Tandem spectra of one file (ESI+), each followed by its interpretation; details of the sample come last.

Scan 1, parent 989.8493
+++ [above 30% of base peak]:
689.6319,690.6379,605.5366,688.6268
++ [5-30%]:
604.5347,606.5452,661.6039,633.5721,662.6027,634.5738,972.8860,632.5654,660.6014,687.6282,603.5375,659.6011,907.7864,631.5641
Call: Tentative composition C63H114NaO6+. Another ion of the same compound would help confirm this. Retention time: 11.2 min.

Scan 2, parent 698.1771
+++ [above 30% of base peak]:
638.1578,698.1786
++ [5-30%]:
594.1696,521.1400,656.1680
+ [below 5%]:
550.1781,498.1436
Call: Precursor loses C2H4O2 to 638.1578. Formula candidates: C26H36NO21+, score 0.14. Retention time: 11.5 min.

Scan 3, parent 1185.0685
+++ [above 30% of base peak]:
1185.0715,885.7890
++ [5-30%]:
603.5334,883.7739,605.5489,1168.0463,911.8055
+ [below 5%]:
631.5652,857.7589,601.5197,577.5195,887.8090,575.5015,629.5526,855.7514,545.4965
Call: Tentative composition C75H140NO8+. What was isolated is the M+2 isotope of that ion. Confidence 0.56. Retention time: 11.5 min.

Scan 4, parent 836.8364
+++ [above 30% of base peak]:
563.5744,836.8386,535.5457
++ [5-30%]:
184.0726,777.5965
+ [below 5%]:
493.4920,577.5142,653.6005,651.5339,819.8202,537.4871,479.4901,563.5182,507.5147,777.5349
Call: Tentative composition C54H110NO4+. Class: Fatty Acyls. Confidence 0.58. Retention time: 11.6 min.
Assigned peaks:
  535.5457 C36H71O2+
  563.5744 C38H75O2+
  836.8386 C54H110NO4+ (precursor)
Candidates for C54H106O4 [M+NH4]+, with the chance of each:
  7% octadecyl 12-octadecanoyloxyoctadecanoate, CCCCCCCCCCCCCCCCCCOC(=O)CCCCCCCCCCC(CCCCCC)OC(=O)CCCCCCCCCCCCCCCCC
  5% 16-methylheptadecyl 12-octadecanoyloxyoctadecanoate, CCCCCCCCCCCCCCCCCC(=O)OC(CCCCCC)CCCCCCCCCCC(=O)OCCCCCCCCCCCCCCCC(C)C
  88% none of these

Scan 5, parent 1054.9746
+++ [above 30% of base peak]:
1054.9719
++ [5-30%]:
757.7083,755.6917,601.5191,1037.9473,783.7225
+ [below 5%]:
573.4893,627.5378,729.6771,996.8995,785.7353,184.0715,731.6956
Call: Tentative composition C68H128NO6+. Retention time: 11.7 min.
Assigned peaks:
  601.5191 C39H69O4+
  627.5378 C41H71O4+
  729.6771 C48H89O4+
  755.6917 C50H91O4+
  757.7083 C50H93O4+
  783.7225 C52H95O4+
  996.8995 C64H118NO6+ (loss of C4H10)
  1037.9473 C68H125O6+ (loss of NH3)
  1054.9719 C68H128NO6+ (precursor)

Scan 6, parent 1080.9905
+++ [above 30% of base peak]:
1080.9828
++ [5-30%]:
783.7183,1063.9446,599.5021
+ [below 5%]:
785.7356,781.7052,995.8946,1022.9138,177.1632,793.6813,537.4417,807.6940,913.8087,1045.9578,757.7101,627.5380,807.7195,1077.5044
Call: Likely formula C70H126O6 ([M+NH4]+, ion C70H130NO6+). Confidence 0.87. Retention time: 11.8 min.
Assigned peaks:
  177.1632 C13H21+
  599.5021 C39H67O4+
  781.7052 C52H93O4+
  783.7183 C52H95O4+
  785.7356 C52H97O4+
  995.8946 C65H119O6+ (loss of C5H11N)
  1022.9138 C66H120NO6+ (loss of C4H10)
  1045.9578 C70H125O5+ (loss of H2O + NH3)
  1080.9828 C70H130NO6+ (precursor)

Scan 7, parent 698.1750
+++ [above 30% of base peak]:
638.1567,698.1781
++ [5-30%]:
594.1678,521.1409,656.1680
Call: Precursor loses C2H4O2 to 638.1567. Formula candidates: C26H36NO21+, score 0.11. Retention time: 12.6 min.

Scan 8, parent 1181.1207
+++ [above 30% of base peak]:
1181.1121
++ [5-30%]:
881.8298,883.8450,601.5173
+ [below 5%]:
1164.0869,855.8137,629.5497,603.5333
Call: Tentative composition C77H146NO6+. Retention time: 13.6 min.
Assigned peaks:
  855.8137 C57H107O4+
  881.8298 C59H109O4+
  883.8450 C59H111O4+
  1164.0869 C77H143O6+ (loss of NH3)
  1181.1121 C77H146NO6+ (precursor)

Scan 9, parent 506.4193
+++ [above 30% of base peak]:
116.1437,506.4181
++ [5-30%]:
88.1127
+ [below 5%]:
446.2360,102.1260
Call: Formula candidates: C31H56NO4+, score 0.78. If C31H56NO4+: fragment formulas: 116.1437 C7H18N+, 88.1127 C5H14N+. Retention time: 15.1 min.

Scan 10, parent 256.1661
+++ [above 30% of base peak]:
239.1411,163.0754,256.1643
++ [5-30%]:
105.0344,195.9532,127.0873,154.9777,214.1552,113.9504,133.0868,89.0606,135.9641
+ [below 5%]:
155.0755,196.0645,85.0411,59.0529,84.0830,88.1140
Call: Precursor loses NH3 to 239.1411, C2H2O to 214.1552. Small ions: 133.0868 C6H13O3+, 127.0873 C6H11N2O+, 89.0606 C4H9O2+. Retention time: 17.4 min.

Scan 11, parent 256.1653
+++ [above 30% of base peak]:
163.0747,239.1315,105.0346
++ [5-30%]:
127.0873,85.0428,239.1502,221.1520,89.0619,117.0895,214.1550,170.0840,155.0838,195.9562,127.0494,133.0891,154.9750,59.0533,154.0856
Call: Tentative composition C12H22N3O3+. A better scan would help confirm this. Confidence 0.83. Retention time: 18.1 min.
Assigned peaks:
  105.0346 C7H5O+
  127.0494 C5H7N2O2+
  127.0873 C6H11N2O+
  154.0856 C8H12NO2+
  163.0747 C10H11O2+ (loss of C2H11N3O)
  170.0840 C11H10N2+•
  214.1550 C10H20N3O2+ (loss of C2H2O)
  221.1520 C12H19N3O+•

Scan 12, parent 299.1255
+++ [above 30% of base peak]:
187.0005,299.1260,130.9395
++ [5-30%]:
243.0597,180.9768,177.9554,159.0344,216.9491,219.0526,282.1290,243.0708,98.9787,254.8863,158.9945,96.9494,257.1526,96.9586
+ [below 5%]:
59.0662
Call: Likely formula C12H27O2PS2 ([M+H]+, ion C12H28O2PS2+). A better scan would help confirm this. Confidence 0.87. Retention time: 18.1 min.
Assigned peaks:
  130.9395 H4O2PS2+
  187.0005 C4H12O2PS2+
  299.1260 C12H28O2PS2+ (precursor)
Candidates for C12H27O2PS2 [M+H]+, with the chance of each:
  14% 1-bis(butylsulfanyl)phosphoryloxybutane, CCCCOP(=O)(SCCCC)SCCCC
  10% CC(C)COP(=O)(SCC(C)C)SCC(C)C
  3% 2-bis(butan-2-ylsulfanyl)phosphoryloxybutane, CCC(C)OP(=O)(SC(C)CC)SC(C)CC
  73% none of these

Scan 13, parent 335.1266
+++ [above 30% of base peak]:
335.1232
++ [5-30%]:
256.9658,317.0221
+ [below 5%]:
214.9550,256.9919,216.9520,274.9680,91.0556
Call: The ion is C19H20NaO4+. Another ion of the same compound would help confirm this. Retention time: 18.5 min.

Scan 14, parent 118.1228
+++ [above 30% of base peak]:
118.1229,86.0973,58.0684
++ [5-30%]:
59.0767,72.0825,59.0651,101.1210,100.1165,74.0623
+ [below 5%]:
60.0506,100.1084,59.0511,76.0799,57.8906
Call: Tentative composition C6H16NO+. This spectrum alone may not be enough to confirm it. Retention time: 18.9 min.

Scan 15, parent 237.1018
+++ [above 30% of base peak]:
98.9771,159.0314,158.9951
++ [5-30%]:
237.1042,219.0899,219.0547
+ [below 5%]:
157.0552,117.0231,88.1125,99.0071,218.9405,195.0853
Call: Likely metal adduct ion. Confidence 0.64. Retention time: 18.9 min.

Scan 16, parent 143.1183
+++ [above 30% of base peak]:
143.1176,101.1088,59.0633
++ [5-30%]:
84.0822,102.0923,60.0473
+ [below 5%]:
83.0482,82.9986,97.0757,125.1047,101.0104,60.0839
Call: Tentative composition C7H15N2O+. This spectrum alone may not be enough to confirm it. Retention time: 19.0 min.

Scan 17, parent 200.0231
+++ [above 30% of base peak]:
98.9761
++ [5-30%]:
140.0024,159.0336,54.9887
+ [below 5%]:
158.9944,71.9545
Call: Likely calcium adduct ion: CaC6H10NO4+. Confidence 0.80. Retention time: 19.6 min.

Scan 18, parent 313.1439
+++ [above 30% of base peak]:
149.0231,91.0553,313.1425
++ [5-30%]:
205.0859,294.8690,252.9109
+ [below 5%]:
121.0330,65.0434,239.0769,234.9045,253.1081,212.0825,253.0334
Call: Formula candidates: C19H21O4+, score 0.91. Top candidate: [M+H]+ of C19H20O4. If C19H21O4+: peaks explained: 205.0859 C12H13O3+, 149.0231 C8H5O3+, 91.0553 C7H7+. Retention time: 19.9 min.

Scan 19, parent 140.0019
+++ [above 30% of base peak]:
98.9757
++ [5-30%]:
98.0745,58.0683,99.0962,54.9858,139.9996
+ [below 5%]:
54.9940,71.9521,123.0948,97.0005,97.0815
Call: Likely inorganic or metal-containing ion. Confidence 0.80. Retention time: 19.9 min.

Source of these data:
Run type: pooled QC
Method: positive mode
Title: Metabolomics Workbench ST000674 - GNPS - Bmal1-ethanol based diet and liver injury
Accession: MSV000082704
